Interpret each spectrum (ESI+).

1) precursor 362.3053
81.0697	8	C6H9+
84.0806	4	C5H10N+
85.1011	8	C6H13+
91.0540	100	C7H7+
95.0853	6	C7H11+
97.0646	9	C6H9O+
109.1009	4	C8H13+
209.1910	6
225.1854	10	C14H25O2+ (C9H15N lost)
227.2005	7	C14H27O2+ (C9H13N lost)
254.2483	29	C16H32NO+ (C7H8O lost)
270.2435	7	C16H32NO2+ (C7H8 lost)
362.3061	41	precursor
Likely C[N+](C)(CCCCCCCCCCCCCC(=O)O)Cc1ccccc1 or a close isomer (C23H40NO2, [M]+). Elutes at 442 s.
Candidates for C23H40NO2 [M]+, with the chance of each: C[N+](C)(CCCCCCCCCCCCCC(=O)O)Cc1ccccc1 (76%); not listed (24%)

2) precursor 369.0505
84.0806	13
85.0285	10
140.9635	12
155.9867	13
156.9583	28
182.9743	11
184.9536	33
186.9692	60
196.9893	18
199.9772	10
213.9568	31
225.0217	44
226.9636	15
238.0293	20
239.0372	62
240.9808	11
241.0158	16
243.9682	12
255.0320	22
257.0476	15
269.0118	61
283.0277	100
Ranked ion formulas (unconfirmed): C13H13N4O7S+ (score 0.51, explains 97%). Top candidate: [M+H]+ of C13H12N4O7S. Under C13H13N4O7S+: fragments: 257.0476 C11H13O5S+, 255.0320 C11H11O5S+, 241.0158 C10H9O5S+, 240.9808 C9H5O6S+, 239.0372 C11H11O4S+, 225.0217 C10H9O4S+, 196.9893 C8H5O4S+, 155.9867 C4H2N3O2S+, 85.0285 C4H5O2+. Elutes at 433 s.

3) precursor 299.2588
57.0334	31	C3H5O+
57.0698	100	C4H9+
67.0542	30	C5H7+
69.0698	34	C5H9+
71.0855	34	C5H11+
81.0698	54	C6H9+
83.0855	19	C6H11+
85.1012	16	C6H13+
86.0964	7
95.0855	55	C7H11+
97.1011	10	C7H13+
103.0754	6	C5H11O2+ (C13H24O lost)
109.1012	24	C8H13+ (C10H22O3 lost)
123.1169	12	C9H15+ (C9H20O3 lost)
124.1121	7
130.1224	5
137.1323	10	C10H17+ (C8H18O3 lost)
140.1075	6
142.1225	8
158.1176	9
195.1861	11
299.2598	23	precursor
Likely the lipid MG 15:0 (C18H36O4, [M+H-H2O]+). Elutes at 421 s.

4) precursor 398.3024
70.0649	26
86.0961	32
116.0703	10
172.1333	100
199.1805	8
Ranked ion formulas (unconfirmed): C21H40N3O4+ (score 0.85, explains 97%). Top candidate: [M+H]+ of C21H39N3O4. Under C21H40N3O4+: main product ions: 199.1805 C11H23N2O+, 172.1333 C9H18NO2+, 116.0703 C5H10NO2+, 86.0961 C5H12N+, 70.0649 C4H8N+. Elutes at 405 s.

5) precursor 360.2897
91.0541	100	C7H7+
177.0884	12
178.0915	11
268.2281	34	C16H30NO2+ (C7H8 lost)
349.9986	6
360.2912	37	precursor
Ion formula C23H38NO2+; adduct and structure open. Elutes at 410 s.
Candidates for C23H38NO2 [M]+, with the chance of each: benzyl-dimethyl-(11-prop-2-enoyloxyundecyl)azanium, C=CC(=O)OCCCCCCCCCCC[N+](C)(C)Cc1ccccc1 (30%); not listed (70%)

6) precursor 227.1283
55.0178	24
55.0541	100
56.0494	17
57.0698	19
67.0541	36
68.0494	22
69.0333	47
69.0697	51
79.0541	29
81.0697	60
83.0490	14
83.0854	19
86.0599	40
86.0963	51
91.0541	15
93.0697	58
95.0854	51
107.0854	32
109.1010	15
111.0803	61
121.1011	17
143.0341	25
Losses from the precursor: C5H8O4 to 95.0854, C6H10O4 to 81.0697. Fragments with one fitting formula: 143.0341 C6H7O4+, 121.1011 C9H13+, 111.0803 C7H11O+, 109.1010 C8H13+, 107.0854 C8H11+, 95.0854 C7H11+, 93.0697 C7H9+, 91.0541 C7H7+, 86.0963 C5H12N+, 83.0854 C6H11+, 83.0490 C5H7O+, 81.0697 C6H9+, 79.0541 C6H7+, 69.0697 C5H9+, 69.0333 C4H5O+, 68.0494 C4H6N+, 67.0541 C5H7+, 57.0698 C4H9+, 56.0494 C3H6N+, 55.0541 C4H7+, 55.0178 C3H3O+. Elutes at 428 s.

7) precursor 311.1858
67.0542	27	C5H7+
69.0698	17	C5H9+
71.0490	100	C4H7O+
79.0540	14	C6H7+
81.0697	42	C6H9+
83.0854	8	C6H11+
91.0541	11	C7H7+
93.0696	24	C7H9+
95.0854	48	C7H11+
99.0803	19	C6H11O+
105.0697	11	C8H9+
107.0855	17	C8H11+
109.1012	23	C8H13+
121.1012	17	C9H13+ (C8H14O5 lost)
125.0962	14	C8H13O+ (C9H14O4 lost)
131.0857	10	C10H11+ (C7H16O5 lost)
133.1012	18	C10H13+ (C7H14O5 lost)
137.0597	12	C8H9O2+ (C9H18O3 lost)
159.1171	10	C12H15+ (C5H12O5 lost)
161.0963	11	C11H13O+ (C6H14O4 lost)
163.1493	8
185.1335	9
Tentative composition C17H27O5+. Elutes at 464 s.
Candidates for C17H26O5 [M+H]+, with the chance of each: Penisporolide B, CCCC(=O)CCC1CCC2(CC3OC(=O)C(C)(C)C3O2)O1 (14%); not listed (86%)

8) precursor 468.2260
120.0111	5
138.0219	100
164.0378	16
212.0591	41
Unknown. Elutes at 422 s.

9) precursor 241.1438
55.0182	17	C3H3O+ (C10H18O3 lost)
55.0545	100	C4H7+ (C9H14O4 lost)
57.0702	12	C4H9+ (C9H12O4 lost)
67.0546	35	C5H7+ (C8H14O4 lost)
69.0702	28	C5H9+ (C8H12O4 lost)
71.0494	12	C4H7O+ (C9H14O3 lost)
79.0546	22	C6H7+ (C7H14O4 lost)
81.0703	35	C6H9+ (C7H12O4 lost)
83.0495	18	C5H7O+ (C8H14O3 lost)
83.0860	27	C6H11+ (C7H10O4 lost)
91.0547	14	C7H7+ (C6H14O4 lost)
93.0705	25	C7H9+ (C6H12O4 lost)
95.0861	31	C7H11+ (C6H10O4 lost)
97.1017	35	C7H13+ (C6H8O4 lost)
99.0446	14	C5H7O2+ (C8H14O2 lost)
105.0705	15	C8H9+ (C5H12O4 lost)
107.0862	46	C8H11+ (C5H10O4 lost)
109.0655	12	C7H9O+ (C6H12O3 lost)
109.1020	13	C8H13+ (C5H8O4 lost)
125.0969	25	C8H13O+ (C5H8O3 lost)
143.0350	29
153.0557	15
Likely formula C13H20O4 ([M+H]+, ion C13H21O4+). Elutes at 425 s.

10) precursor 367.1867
71.0858	32	C5H11+
84.0448	10	C4H6NO+
85.0288	22	C4H5O2+
99.0809	11	C6H11O+
116.9854	8
130.0507	7	C5H8NO3+
131.0011	5
139.0399	100	C7H7O3+
154.0172	8
164.1448	8
183.1032	16
204.9660	7
227.0235	6
229.0026	6
229.1093	40	C14H15NO2+•
238.1459	17	C16H18N2+•
276.1623	14
304.1581	5
344.0654	4
Tentative composition C18H27N2O6+. Elutes at 427 s.
Candidates for C18H23NO6 [M+NH4]+, with the chance of each: COC(=O)c1ccc(CN(Cc2ccc(C(=O)OC)o2)C(C)(C)C)o1 (30%); not listed (70%)

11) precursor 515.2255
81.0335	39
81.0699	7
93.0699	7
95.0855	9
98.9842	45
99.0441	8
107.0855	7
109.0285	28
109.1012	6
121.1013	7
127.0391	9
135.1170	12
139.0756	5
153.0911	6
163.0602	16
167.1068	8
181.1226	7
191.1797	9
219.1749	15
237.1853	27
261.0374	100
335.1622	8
Ranked ion formulas (unconfirmed): C21H40O12P+ (score 0.78, explains 100%); C26H36NaO9+ (score 0.20, explains 100%). Top candidate: [M+H]+ of C21H39O12P. Under C21H40O12P+: fragments: 335.1622 C15H28O6P+, 261.0374 C6H14O9P+, 237.1853 C15H25O2+, 219.1749 C15H23O+, 191.1797 C14H23+, 181.1226 C11H17O2+, 167.1068 C10H15O2+, 163.0602 C6H11O5+, 153.0911 C9H13O2+, 139.0756 C8H11O2+, 135.1170 C10H15+, 127.0391 C6H7O3+, 121.1013 C9H13+, 109.1012 C8H13+, 109.0285 C6H5O2+, 107.0855 C8H11+, 99.0441 C5H7O2+, 98.9842 H4O4P+, 95.0855 C7H11+, 93.0699 C7H9+, 81.0699 C6H9+, 81.0335 C5H5O+. Elutes at 405 s.

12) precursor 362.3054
81.0698	5	C6H9+
91.0541	100	C7H7+
111.0802	4	C7H11O+
254.2487	17	C16H32NO+ (C7H8O lost)
270.2438	23
362.3058	37	precursor
Likely C[N+](C)(CCCCCCCCCCCCCC(=O)O)Cc1ccccc1 or a close isomer (C23H40NO2, [M]+). Elutes at 405 s.
Candidates for C23H40NO2 [M]+, with the chance of each: C[N+](C)(CCCCCCCCCCCCCC(=O)O)Cc1ccccc1 (79%); not listed (21%)

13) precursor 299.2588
57.0334	35	C3H5O+
57.0698	99	C4H9+
67.0541	44	C5H7+
69.0697	40	C5H9+
71.0854	31	C5H11+
81.0697	46	C6H9+
83.0854	21	C6H11+
85.1010	15	C6H13+
86.0964	6
95.0854	61	C7H11+
97.1010	10	C7H13+
109.1012	100	C8H13+ (C10H22O3 lost)
119.0858	6	C9H11+ (C9H24O3 lost)
123.1170	9	C9H15+ (C9H20O3 lost)
124.1121	10
137.0962	29	C9H13O+ (C9H22O2 lost)
142.1227	13
158.1179	9
185.0967	7
195.1860	11
241.1908	8
299.2594	20	precursor
Likely the lipid MG 15:0 (C18H36O4, [M+H-H2O]+). Elutes at 443 s.

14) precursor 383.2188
81.0697	5	C6H9+
84.0443	100	C4H6NO+
84.0807	4	C5H10N+
95.0855	4	C7H11+
130.0499	79	C5H8NO3+
154.1227	8	C9H16NO+
168.1390	4	C10H18NO+
171.1498	5	C9H19N2O+
191.1436	10	C13H19O+ (C6H12N2O5 lost)
219.1388	6	C14H19O2+ (C5H12N2O4 lost)
236.1658	5
254.1758	14	C14H24NO3+ (C5H7NO3 lost)
274.1809	8	C17H24NO2+ (C2H7NO4 lost)
292.1921	22
320.1867	10	C18H26NO4+ (CH5NO2 lost)
338.1973	4	C18H28NO5+ (CH3NO lost)
Likely formula C19H30N2O6 ([M+H]+, ion C19H31N2O6+). Class: Carboxylic acids and derivatives. Elutes at 446 s.

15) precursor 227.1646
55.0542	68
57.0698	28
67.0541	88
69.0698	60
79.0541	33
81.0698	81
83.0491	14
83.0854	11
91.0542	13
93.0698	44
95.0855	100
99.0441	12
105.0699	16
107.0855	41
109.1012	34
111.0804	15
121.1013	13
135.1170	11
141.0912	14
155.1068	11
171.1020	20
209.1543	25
Losses from the precursor: H2O to 209.1543, C4H8 to 171.1020. Fragments with one fitting formula: 171.1020 C9H15O3+, 155.1068 C9H15O2+, 141.0912 C8H13O2+, 135.1170 C10H15+, 121.1013 C9H13+, 111.0804 C7H11O+, 109.1012 C8H13+, 107.0855 C8H11+, 99.0441 C5H7O2+, 95.0855 C7H11+, 93.0698 C7H9+, 83.0854 C6H11+, 83.0491 C5H7O+, 81.0698 C6H9+, 79.0541 C6H7+, 69.0698 C5H9+, 67.0541 C5H7+, 57.0698 C4H9+, 55.0542 C4H7+. Elutes at 453 s.

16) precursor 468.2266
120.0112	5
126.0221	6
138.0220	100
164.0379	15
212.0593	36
Ranked ion formulas (unconfirmed): C20H38NO9S+ (score 0.37, explains 85%). Elutes at 415 s.

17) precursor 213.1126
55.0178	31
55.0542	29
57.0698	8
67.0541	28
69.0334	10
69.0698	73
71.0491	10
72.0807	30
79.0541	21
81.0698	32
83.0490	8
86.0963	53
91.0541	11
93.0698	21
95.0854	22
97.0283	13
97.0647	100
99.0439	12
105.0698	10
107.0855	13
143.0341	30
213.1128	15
Losses from the precursor: C5H8O4 to 81.0698, C6H10O4 to 67.0541. Fragments with one fitting formula: 143.0341 C6H7O4+, 107.0855 C8H11+, 105.0698 C8H9+, 99.0439 C5H7O2+, 97.0647 C6H9O+, 97.0283 C5H5O2+, 95.0854 C7H11+, 93.0698 C7H9+, 91.0541 C7H7+, 83.0490 C5H7O+, 81.0698 C6H9+, 79.0541 C6H7+, 72.0807 C4H10N+, 71.0491 C4H7O+, 69.0698 C5H9+, 69.0334 C4H5O+, 67.0541 C5H7+, 57.0698 C4H9+, 55.0542 C4H7+, 55.0178 C3H3O+. Elutes at 446 s.

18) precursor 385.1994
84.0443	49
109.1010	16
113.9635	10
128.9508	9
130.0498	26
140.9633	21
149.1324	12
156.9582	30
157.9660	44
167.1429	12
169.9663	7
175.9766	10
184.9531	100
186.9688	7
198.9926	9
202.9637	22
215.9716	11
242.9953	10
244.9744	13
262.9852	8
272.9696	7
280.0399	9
Fragments with one fitting formula: 167.1429 C11H19O+, 149.1324 C11H17+, 130.0498 C5H8NO3+, 109.1010 C8H13+, 84.0443 C4H6NO+. Elutes at 439 s.

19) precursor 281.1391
67.0546	29	C5H7+
69.0703	6	C5H9+
81.0703	17	C6H9+
85.0288	5	C4H5O2+ (C11H16O3 lost)
91.0544	5	C7H7+ (C8H14O5 lost)
93.0702	5	C7H9+ (C8H12O5 lost)
95.0860	22	C7H11+ (C8H10O5 lost)
107.0861	6	C8H11+ (C7H10O5 lost)
109.1019	92	C8H13+ (C7H8O5 lost)
119.0862	9	C9H11+ (C6H10O5 lost)
133.1019	5	C10H13+ (C5H8O5 lost)
137.0971	100
143.0351	6
157.1023	5
175.1129	6
185.0976	6
203.1078	5
221.1195	9
253.1363	9
281.1368	4	precursor
Ion formula C15H21O5+; adduct and structure open. Elutes at 442 s.

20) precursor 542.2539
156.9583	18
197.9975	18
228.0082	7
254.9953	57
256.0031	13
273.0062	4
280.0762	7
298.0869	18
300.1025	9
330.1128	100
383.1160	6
Tentative composition C27H41ClNO8+. This scan alone may not settle the call. Elutes at 460 s.

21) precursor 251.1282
55.0541	16	C4H7+ (C10H12O4 lost)
67.0541	27	C5H7+ (C9H12O4 lost)
69.0697	13	C5H9+ (C9H10O4 lost)
81.0333	16	C5H5O+ (C9H14O3 lost)
81.0697	13	C6H9+ (C8H10O4 lost)
83.0489	11	C5H7O+ (C9H12O3 lost)
91.0543	8	C7H7+ (C7H12O4 lost)
93.0696	13	C7H9+ (C7H10O4 lost)
95.0490	19	C6H7O+ (C8H12O3 lost)
95.0601	11
95.0853	43	C7H11+ (C7H8O4 lost)
109.0759	17
121.0648	13	C8H9O+ (C6H10O3 lost)
121.1010	9	C9H13+ (C5H6O4 lost)
123.0914	16
125.0233	18	C6H5O3+ (C8H14O lost)
137.1073	7
159.1170	10	C12H15+ (C2H4O4 lost)
179.1545	100
205.1225	16	C13H17O2+ (CH2O2 lost)
222.2222	22
251.1267	9	precursor
Ion formula C14H19O4+; adduct and structure open. Elutes at 420 s.

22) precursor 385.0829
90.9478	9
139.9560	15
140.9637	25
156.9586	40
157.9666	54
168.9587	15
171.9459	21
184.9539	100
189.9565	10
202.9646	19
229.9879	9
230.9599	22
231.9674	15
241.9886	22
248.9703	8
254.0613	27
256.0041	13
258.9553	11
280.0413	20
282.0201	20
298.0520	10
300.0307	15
Likely inorganic or metal-containing ion. Elutes at 407 s.

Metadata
Organism: Streptomyces coelicolor
MS platform: Orbitrap ID-X
Study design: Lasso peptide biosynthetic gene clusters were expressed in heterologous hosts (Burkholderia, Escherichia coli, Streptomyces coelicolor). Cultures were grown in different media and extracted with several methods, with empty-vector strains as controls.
Method: Orbitrap ID-X LC-MS/MS
Extract: butanol
Project: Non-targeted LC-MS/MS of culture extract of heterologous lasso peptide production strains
